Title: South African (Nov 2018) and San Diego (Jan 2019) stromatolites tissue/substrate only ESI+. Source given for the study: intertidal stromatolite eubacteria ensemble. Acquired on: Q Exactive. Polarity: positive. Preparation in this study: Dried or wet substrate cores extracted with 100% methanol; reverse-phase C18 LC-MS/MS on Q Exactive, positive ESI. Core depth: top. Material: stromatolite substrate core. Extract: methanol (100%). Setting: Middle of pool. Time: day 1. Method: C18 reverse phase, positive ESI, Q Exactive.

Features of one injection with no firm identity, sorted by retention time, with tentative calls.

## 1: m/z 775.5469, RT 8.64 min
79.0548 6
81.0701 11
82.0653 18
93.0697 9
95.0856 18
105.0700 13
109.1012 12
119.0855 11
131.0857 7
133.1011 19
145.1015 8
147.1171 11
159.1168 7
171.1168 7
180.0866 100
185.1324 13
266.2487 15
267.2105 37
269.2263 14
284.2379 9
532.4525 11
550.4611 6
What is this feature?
Fragments with one fitting formula: 171.1168 C13H15+, 159.1168 C12H15+, 147.1171 C11H15+, 145.1015 C11H13+, 133.1011 C10H13+, 131.0857 C10H11+, 119.0855 C9H11+, 109.1012 C8H13+, 105.0700 C8H9+, 95.0856 C7H11+, 93.0697 C7H9+, 82.0653 C5H8N+, 81.0701 C6H9+, 79.0548 C6H7+.

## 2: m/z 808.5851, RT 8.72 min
81.0700 6 C6H9+
86.0965 28 C5H12N+
95.0855 8 C7H11+
118.9639 6
146.9818 47 C2H5NaO4P+
184.0732 100
210.1460 7 C10H21NNaO2+
236.1495 11 C10H22NO5+
603.5330 8
625.5142 20
749.5045 17
808.5868 40 precursor
What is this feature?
Tentative composition C44H84NNaO8P+. Class: Glycerophospholipids.

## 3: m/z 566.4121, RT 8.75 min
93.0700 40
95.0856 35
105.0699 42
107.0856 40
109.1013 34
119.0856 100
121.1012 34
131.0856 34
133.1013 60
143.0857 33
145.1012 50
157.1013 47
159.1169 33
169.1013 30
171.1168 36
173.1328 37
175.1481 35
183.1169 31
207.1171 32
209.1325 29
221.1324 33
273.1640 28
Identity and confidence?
Fragments with one fitting formula: 173.1328 C13H17+, 171.1168 C13H15+, 169.1013 C13H13+, 159.1169 C12H15+, 157.1013 C12H13+, 145.1012 C11H13+, 143.0857 C11H11+, 133.1013 C10H13+, 131.0856 C10H11+, 121.1012 C9H13+, 119.0856 C9H11+, 109.1013 C8H13+, 107.0856 C8H11+, 105.0699 C8H9+, 95.0856 C7H11+, 93.0700 C7H9+. Formula candidates: C36H57NO2P+ (100% of fragment height).

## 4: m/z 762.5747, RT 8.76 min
81.0702 8 C6H9+
83.0858 7 C6H11+
93.0699 6 C7H9+
95.0854 7 C7H11+
97.1013 5 C7H13+
109.1012 4 C8H13+
135.1169 8 C10H15+
184.0737 12 C9H12O4+•
252.2676 6 C17H34N+
264.2684 41 C18H34N+
265.2523 7 C18H33O+
268.2627 4 C17H34NO+
270.2799 5 C17H36NO+
282.2787 57 C18H36NO+
300.2897 30 C18H38NO2+
318.3000 6 C18H40NO3+
532.5071 5 C35H66NO2+
550.5199 31 C35H68NO3+
568.5297 100 C35H70NO4+
573.4890 6
586.5422 53 C35H72NO5+
Annotation?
Tentative composition C41H80NO11+.

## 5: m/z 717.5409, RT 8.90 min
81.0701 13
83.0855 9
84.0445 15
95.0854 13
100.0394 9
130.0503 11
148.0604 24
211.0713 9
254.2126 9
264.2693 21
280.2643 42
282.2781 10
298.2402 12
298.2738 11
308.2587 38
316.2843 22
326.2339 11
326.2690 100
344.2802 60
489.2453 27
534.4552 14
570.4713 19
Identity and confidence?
Fragments with one fitting formula: 130.0503 C5H8NO3+, 100.0394 C4H6NO2+, 95.0854 C7H11+, 84.0445 C4H6NO+, 83.0855 C6H11+, 81.0701 C6H9+. Formula candidates: C42H73N2O7+ (94% of fragment height).

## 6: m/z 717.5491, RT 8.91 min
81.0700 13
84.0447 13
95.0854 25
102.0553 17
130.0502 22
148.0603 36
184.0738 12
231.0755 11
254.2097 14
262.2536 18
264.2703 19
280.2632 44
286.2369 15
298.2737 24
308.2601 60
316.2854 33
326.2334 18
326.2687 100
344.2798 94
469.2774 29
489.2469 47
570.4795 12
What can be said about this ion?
Fragments with one fitting formula: 130.0502 C5H8NO3+, 102.0553 C4H8NO2+, 95.0854 C7H11+, 84.0447 C4H6NO+, 81.0700 C6H9+.

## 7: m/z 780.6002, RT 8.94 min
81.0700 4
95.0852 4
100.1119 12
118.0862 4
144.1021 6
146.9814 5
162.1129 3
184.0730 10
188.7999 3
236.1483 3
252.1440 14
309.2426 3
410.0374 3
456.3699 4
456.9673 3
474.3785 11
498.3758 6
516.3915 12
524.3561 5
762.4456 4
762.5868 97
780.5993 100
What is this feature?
Fragments with one fitting formula: 144.1021 C7H14NO2+, 100.1119 C6H14N+.

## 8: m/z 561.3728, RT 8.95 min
93.0700 42 C7H9+
105.0699 65 C8H9+
107.0855 49 C8H11+
119.0855 100 C9H11+
131.0855 60 C10H11+
133.1011 61 C10H13+
137.0961 40 C9H13O+
143.0855 66 C11H11+
145.1011 77 C11H13+
157.1013 80 C12H13+
159.0805 48 C11H11O+
159.1169 79 C12H15+
161.0961 79 C11H13O+
169.1015 40 C13H13+
171.1169 52 C13H15+
173.0961 48 C12H13O+
183.1167 44 C14H15+
185.1324 35 C14H17+
187.1117 66 C13H15O+
197.1324 42 C15H17+
209.1323 41 C16H17+
213.1272 52 C15H17O+
What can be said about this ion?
Tentative composition C40H49O2+. Class: Prenol lipids.

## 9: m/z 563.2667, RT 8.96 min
81.0700 3
105.0693 2
119.0856 3
131.0850 3
145.1016 4
146.1051 3
157.1009 2
160.1214 3
161.0963 2
162.0996 2
187.1117 3
188.1156 2
406.2140 4
420.2301 7
421.2385 10
461.1952 3
476.2198 10
477.2639 3
488.2188 5
503.2440 55 C32H31N4O2+ loss of C2H4O2
535.2701 100 C33H35N4O3+ loss of CO
563.2654 63 precursor
Identity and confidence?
Tentative composition C34H35N4O4+. Class: Tetrapyrroles and derivatives.
Chance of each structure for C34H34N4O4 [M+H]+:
  C=CC1=C(C)c2cc3[nH]c(cc4nc(cc5[nH]c(cc1n2)c(C)c5CCC(=O)O)C(CCOC=O)=C4C)c(C)c3C=C, p=20%
  other, p=80%

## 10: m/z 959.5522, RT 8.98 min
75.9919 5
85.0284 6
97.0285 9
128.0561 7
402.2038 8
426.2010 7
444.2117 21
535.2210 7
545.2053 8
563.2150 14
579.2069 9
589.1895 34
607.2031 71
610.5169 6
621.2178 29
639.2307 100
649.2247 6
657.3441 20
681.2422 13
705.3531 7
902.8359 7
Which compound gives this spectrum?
Fragments with one fitting formula: 97.0285 C5H5O2+, 85.0284 C4H5O2+.

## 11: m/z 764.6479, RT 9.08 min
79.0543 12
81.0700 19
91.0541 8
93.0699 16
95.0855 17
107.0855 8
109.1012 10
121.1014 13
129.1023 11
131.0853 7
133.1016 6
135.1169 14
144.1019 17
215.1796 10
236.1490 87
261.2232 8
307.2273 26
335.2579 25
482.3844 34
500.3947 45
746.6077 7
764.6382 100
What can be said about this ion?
Fragments with one fitting formula: 144.1019 C7H14NO2+, 135.1169 C10H15+, 133.1016 C10H13+, 131.0853 C10H11+, 129.1023 C6H13N2O+, 121.1014 C9H13+, 109.1012 C8H13+, 107.0855 C8H11+, 95.0855 C7H11+, 93.0699 C7H9+, 91.0541 C7H7+, 81.0700 C6H9+, 79.0543 C6H7+.

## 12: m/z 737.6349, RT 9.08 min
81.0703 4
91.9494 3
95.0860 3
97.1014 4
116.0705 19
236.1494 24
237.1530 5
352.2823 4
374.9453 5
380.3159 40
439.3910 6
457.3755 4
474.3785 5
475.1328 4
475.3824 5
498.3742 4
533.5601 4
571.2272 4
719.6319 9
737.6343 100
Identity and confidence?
Fragments with one fitting formula: 116.0705 C5H10NO2+, 97.1014 C7H13+, 95.0860 C7H11+, 81.0703 C6H9+.

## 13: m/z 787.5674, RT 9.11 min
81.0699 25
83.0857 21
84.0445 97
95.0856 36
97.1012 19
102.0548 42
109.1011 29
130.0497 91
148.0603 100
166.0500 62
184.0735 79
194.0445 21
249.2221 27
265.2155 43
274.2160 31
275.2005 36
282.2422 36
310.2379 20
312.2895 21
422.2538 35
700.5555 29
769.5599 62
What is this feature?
Fragments with one fitting formula: 130.0497 C5H8NO3+, 109.1011 C8H13+, 102.0548 C4H8NO2+, 97.1012 C7H13+, 95.0856 C7H11+, 84.0445 C4H6NO+, 83.0857 C6H11+, 81.0699 C6H9+.

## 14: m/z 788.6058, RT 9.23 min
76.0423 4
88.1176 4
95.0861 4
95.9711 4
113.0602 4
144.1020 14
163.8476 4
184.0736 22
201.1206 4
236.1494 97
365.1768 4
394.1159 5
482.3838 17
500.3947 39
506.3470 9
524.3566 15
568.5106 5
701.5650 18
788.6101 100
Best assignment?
Tentative composition C44H85NO8P+. What was isolated is the M+2 isotope of that ion.

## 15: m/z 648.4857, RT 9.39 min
81.0700 14 C6H9+
82.0652 7 C5H8N+
83.0856 13 C6H11+
93.0699 10 C7H9+
95.0856 18 C7H11+
97.1015 5 C7H13+
109.1008 13 C8H13+
121.1015 8 C9H13+
124.0064 35 C2H6NO3S+
135.1167 6 C10H15+
150.0221 21 C4H8NO3S+
154.0163 12 C3H8NO4S+
258.2433 8 C15H32NO2+
290.2843 52 C20H36N+
292.3010 12 C20H38N+
332.3938 6
372.2566 53 C20H38NO3S+
390.2675 100 C20H40NO4S+
440.1890 7
530.4924 7
612.4662 16 C35H66NO5S+ loss of 2 H2O
630.4775 28 C35H68NO6S+ loss of H2O
Best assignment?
C35H70NO7S+; most likely C35H69NO7S as [M+H]+. No structure assigned.

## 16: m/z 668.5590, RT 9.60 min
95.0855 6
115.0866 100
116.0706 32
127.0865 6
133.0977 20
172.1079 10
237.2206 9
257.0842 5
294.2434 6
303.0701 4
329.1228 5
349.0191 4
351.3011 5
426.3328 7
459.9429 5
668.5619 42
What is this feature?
Fragments with one fitting formula: 172.1079 C7H14N3O2+, 133.0977 C5H13N2O2+, 127.0865 C6H11N2O+, 116.0706 C5H10NO2+, 115.0866 C5H11N2O+, 95.0855 C7H11+.

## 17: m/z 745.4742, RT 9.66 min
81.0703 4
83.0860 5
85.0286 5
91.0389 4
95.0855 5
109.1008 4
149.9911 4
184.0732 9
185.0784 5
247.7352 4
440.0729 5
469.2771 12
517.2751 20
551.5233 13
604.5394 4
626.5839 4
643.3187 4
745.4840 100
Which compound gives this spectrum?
Fragments with one fitting formula: 109.1008 C8H13+, 95.0855 C7H11+, 91.0389 C3H7O3+, 85.0286 C4H5O2+, 83.0860 C6H11+, 81.0703 C6H9+.

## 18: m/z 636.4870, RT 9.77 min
77.8905 5
78.9227 5
81.0700 8 C6H9+
81.9319 4
93.0700 5 C7H9+
95.0854 9 C7H11+
124.0063 32 C2H6NO3S+
138.0217 9 C3H8NO3S+
149.1322 5 C11H17+
150.0221 11 C4H8NO3S+
152.0369 7 C4H10NO3S+
154.0167 11 C3H8NO4S+
204.2232 5
242.8391 6
278.2838 49 C19H36N+
360.2563 92 C19H38NO3S+
378.2673 100 C19H40NO4S+
600.4660 31 C34H66NO5S+ loss of 2 H2O
618.4734 33
622.7603 6
What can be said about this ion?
C34H70NO7S+; most likely C34H69NO7S as [M+H]+. No structure assigned.

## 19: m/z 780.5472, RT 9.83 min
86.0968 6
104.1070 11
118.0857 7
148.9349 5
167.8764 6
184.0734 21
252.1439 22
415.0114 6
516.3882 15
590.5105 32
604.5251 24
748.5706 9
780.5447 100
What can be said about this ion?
Fragments with one fitting formula: 118.0857 C5H12NO2+, 104.1070 C5H14NO+, 86.0968 C5H12N+.

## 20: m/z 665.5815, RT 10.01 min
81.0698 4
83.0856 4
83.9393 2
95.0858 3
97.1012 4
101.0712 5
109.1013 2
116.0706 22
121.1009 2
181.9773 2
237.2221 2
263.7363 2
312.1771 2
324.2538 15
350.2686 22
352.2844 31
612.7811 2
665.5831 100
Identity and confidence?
Fragments with one fitting formula: 121.1009 C9H13+, 116.0706 C5H10NO2+, 109.1013 C8H13+, 101.0712 C4H9N2O+, 97.1012 C7H13+, 95.0858 C7H11+, 83.0856 C6H11+, 81.0698 C6H9+. Formula candidates: C40H77N2O5+ (82% of fragment height).

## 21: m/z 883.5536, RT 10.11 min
134.9575 3
283.1449 3
311.1363 10
316.7903 3
352.6570 3
363.0656 3
369.1758 4
397.1721 18
464.2581 3
510.2567 9 C26H37N3NaO6+
565.3638 7
657.3302 6 C37H48NNaO8+•
883.5546 100 precursor
Identity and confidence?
C50H76N4NaO8+; most likely C50H76N4O8 as [M+Na]+. No structure assigned. This ion alone may not settle the call.

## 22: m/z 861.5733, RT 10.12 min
86.0966 14 C5H12N+
103.0542 3
105.0702 7 C8H9+
120.0808 100 C8H10N+
132.0807 2
188.1433 59 C13H18N+
216.1384 3
234.1122 5 C13H16NO3+
234.1491 8 C14H20NO2+
274.1798 2
302.1744 8 C18H24NO3+
319.2015 27 C18H27N2O3+
322.3104 4
340.3217 8 C21H42NO2+
347.1983 4
387.2634 10 C23H35N2O3+
415.2592 10 C24H35N2O4+
470.3655 3
487.3893 16 C30H51N2O3+
583.4471 5 C36H59N2O4+
686.5133 3
833.5779 19 C49H77N4O7+ loss of CO
Which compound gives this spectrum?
C50H77N4O8+; most likely C50H76N4O8 as [M+H]+. No structure assigned. Class: Peptidomimetics.
